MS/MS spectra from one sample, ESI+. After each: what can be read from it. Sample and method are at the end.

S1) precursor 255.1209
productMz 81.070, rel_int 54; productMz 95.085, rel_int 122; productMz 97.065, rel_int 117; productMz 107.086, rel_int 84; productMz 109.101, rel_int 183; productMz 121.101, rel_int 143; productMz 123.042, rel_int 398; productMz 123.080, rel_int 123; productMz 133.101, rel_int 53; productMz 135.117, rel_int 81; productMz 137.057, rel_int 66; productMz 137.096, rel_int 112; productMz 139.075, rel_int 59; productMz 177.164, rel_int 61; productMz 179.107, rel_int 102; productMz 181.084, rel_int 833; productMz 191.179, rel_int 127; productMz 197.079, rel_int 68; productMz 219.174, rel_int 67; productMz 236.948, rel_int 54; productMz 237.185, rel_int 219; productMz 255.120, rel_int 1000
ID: Ion C11H20NaO5+, likely [M+Na]+ of C11H20O5; structure open. (p = 0.77). Retention 161 s.

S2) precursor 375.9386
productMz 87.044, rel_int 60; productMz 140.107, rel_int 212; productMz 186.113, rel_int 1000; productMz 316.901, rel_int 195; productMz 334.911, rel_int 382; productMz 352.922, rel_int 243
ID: Reads as inorganic or metal-containing ion. This scan alone may not settle the call. (p = 0.69). Retention 162 s.

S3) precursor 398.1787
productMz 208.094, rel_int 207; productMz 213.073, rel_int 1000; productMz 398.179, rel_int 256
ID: Tentative formulas, best first: C17H29NNaO8+ 0.42. Retention 164 s.

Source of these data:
MS platform: Q Exactive
Study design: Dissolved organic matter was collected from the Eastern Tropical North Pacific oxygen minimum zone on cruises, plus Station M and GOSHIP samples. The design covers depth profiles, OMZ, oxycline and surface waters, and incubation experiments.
Sample: method: C18 reverse phase, Q Exactive, positive ESI; run type: pooled QC
Dataset: Lab ETNP 2017 and 2018
